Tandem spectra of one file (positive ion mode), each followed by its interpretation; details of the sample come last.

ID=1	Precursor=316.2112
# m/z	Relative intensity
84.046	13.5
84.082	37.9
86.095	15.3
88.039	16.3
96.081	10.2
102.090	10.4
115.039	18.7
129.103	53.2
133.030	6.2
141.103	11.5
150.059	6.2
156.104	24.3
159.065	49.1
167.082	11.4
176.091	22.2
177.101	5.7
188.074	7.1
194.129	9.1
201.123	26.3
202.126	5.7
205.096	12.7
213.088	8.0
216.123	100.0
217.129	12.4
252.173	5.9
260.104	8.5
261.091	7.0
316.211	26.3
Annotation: The ion is C16H30NO5+. This scan alone may not settle the call. Retention time: 3.1 min.

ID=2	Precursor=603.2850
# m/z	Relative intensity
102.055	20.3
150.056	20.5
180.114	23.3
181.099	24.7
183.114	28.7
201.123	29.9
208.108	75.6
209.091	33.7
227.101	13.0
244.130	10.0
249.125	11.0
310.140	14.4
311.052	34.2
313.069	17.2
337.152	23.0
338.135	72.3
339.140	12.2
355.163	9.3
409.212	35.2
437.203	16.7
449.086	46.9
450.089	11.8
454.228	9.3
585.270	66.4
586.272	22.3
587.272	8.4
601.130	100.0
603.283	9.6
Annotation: Low-mass fragments fit 102.055 C4H8NO2+. Retention time: 3.4 min.

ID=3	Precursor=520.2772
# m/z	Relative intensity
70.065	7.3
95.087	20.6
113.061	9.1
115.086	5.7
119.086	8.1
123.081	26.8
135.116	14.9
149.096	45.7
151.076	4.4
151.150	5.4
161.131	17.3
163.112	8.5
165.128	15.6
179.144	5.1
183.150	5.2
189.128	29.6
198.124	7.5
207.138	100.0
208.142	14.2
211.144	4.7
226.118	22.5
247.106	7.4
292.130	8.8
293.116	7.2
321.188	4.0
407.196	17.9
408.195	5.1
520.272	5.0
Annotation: Low-mass fragments fit 163.112 C11H15O+, 123.081 C8H11O+, 119.086 C9H11+, 70.065 C4H8N+. Retention time: 3.6 min.

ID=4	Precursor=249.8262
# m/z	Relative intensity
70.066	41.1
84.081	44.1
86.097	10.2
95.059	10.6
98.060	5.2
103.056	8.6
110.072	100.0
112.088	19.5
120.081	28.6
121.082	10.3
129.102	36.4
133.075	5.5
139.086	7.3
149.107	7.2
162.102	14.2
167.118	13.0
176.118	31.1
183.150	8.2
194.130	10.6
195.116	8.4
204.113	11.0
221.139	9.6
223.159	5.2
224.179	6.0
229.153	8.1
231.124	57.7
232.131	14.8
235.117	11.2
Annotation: No annotation. Retention time: 3.7 min.

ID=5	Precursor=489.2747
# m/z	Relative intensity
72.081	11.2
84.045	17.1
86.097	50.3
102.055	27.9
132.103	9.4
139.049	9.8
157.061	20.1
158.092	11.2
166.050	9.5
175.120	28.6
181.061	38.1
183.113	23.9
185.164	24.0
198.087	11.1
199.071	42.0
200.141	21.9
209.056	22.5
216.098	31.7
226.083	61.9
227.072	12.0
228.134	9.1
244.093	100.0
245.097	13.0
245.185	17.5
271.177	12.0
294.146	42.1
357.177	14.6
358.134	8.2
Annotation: Ion C21H38N5O8+, likely [M+H]+ of C21H37N5O8; structure open. The selected precursor is its M+1 isotope peak. (p = 0.81). Retention time: 3.9 min.

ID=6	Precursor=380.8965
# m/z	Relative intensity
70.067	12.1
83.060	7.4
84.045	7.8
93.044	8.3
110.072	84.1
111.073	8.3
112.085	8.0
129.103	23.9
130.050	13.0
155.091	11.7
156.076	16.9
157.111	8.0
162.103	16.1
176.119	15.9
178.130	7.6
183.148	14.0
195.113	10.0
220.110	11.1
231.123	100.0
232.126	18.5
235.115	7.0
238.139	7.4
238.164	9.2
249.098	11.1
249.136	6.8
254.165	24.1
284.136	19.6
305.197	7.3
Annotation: Low-mass fragments fit 162.103 C9H12N3+, 130.050 C5H8NO3+, 129.103 C6H13N2O+, 110.072 C5H8N3+, 93.044 C5H5N2+, 84.045 C4H6NO+, 83.060 C4H7N2+. Possible markers: 110.072 (histidine immonium). Retention time: 3.9 min.

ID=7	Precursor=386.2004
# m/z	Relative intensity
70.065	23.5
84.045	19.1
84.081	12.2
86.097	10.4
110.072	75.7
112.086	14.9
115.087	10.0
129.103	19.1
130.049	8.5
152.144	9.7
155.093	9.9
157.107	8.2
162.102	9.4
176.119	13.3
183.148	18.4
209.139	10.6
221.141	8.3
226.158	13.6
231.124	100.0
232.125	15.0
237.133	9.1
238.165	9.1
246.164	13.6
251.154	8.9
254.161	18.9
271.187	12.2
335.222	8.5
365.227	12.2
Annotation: Low-mass fragments fit 162.102 C9H12N3+, 129.103 C6H13N2O+, 115.087 C5H11N2O+, 110.072 C5H8N3+, 84.081 C5H10N+, 84.045 C4H6NO+, 70.065 C4H8N+. Possible markers: 110.072 (histidine immonium), 84.045 (glutamate or glutamine fragment), 70.065 (proline immonium). Retention time: 4.5 min.

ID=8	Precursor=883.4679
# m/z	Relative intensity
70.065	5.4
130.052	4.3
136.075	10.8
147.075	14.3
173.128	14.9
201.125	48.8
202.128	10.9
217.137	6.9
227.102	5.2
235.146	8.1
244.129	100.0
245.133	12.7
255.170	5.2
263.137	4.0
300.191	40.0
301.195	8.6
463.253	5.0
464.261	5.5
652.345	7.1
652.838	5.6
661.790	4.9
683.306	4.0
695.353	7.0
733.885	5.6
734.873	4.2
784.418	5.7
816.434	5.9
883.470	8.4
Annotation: Low-mass fragments fit 136.075 C8H10NO+, 70.065 C4H8N+. Retention time: 4.6 min.

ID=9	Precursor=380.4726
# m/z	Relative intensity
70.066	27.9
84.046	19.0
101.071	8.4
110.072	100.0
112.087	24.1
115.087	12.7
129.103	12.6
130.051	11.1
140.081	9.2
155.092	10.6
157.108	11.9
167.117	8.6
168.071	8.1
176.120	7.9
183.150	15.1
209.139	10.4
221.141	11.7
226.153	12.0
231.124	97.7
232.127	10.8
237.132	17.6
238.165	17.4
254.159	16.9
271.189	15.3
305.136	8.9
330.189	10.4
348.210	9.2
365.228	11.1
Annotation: Low-mass fragments fit 157.108 C6H13N4O+, 129.103 C6H13N2O+, 115.087 C5H11N2O+, 112.087 C5H10N3+, 110.072 C5H8N3+, 101.071 C4H9N2O+. Possible markers: 110.072 (histidine immonium). Retention time: 4.6 min.

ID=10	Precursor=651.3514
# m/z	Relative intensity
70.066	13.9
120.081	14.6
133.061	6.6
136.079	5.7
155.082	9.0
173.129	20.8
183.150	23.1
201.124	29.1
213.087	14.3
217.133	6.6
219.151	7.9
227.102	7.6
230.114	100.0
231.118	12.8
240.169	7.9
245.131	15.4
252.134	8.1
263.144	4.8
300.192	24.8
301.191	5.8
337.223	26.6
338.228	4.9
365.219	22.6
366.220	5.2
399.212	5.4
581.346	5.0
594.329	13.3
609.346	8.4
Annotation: Low-mass fragments fit 173.129 C8H17N2O2+, 155.082 C7H11N2O2+, 120.081 C8H10N+, 70.066 C4H8N+. Retention time: 4.8 min.

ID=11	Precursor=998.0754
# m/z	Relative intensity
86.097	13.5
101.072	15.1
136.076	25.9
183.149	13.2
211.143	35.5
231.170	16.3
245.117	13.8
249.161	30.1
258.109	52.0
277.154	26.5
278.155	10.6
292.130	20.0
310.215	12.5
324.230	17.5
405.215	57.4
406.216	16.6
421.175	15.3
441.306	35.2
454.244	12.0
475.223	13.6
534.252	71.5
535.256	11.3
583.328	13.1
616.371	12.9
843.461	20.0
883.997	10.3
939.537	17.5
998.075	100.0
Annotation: Low-mass fragments fit 136.076 C8H10NO+, 86.097 C5H12N+. Possible markers: 136.076 (tyrosine immonium), 86.097 (leucine or isoleucine immonium). Retention time: 5.1 min.

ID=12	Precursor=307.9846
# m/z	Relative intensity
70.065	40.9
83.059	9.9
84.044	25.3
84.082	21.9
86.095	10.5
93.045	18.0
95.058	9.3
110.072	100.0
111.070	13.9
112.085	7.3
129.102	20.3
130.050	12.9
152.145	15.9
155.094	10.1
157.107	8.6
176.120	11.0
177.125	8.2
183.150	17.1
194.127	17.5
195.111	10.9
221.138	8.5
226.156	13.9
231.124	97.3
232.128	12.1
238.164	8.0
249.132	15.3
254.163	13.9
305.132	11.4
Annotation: Low-mass fragments fit 93.045 C5H5N2+, 84.044 C4H6NO+, 70.065 C4H8N+. Possible markers: 84.044 (glutamate or glutamine fragment), 70.065 (proline immonium). Retention time: 5.8 min.

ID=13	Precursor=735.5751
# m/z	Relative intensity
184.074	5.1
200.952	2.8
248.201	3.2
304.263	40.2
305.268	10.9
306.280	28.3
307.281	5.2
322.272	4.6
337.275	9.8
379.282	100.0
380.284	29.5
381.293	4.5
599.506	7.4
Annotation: Ion formula probably C42H80NaO8+. Retention time: 8.7 min.

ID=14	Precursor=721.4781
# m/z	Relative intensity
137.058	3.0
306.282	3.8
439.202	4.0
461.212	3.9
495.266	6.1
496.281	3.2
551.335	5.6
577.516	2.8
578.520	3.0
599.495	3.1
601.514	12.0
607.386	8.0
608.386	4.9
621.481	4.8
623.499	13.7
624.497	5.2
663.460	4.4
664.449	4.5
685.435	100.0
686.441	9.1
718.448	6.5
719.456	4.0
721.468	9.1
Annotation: Ion formula probably C39H71NaO8P+. Some main peaks are unassigned, so the spectrum may be mixed. Retention time: 11.8 min.

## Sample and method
Source given for the study: food metagenome
Instrument: maXis
Preparation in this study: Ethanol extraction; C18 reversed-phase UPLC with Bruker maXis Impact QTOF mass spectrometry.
Study design: Untargeted metabolomics of food samples from a human diet study, extracted with ethanol and analysed by LC-MS on a QTOF instrument.
Method: C18 RP-UPLC, Bruker maXis Impact QTOF
Extract: ethanol
Material: food
Dataset: ONR - Human Diet - QTOF
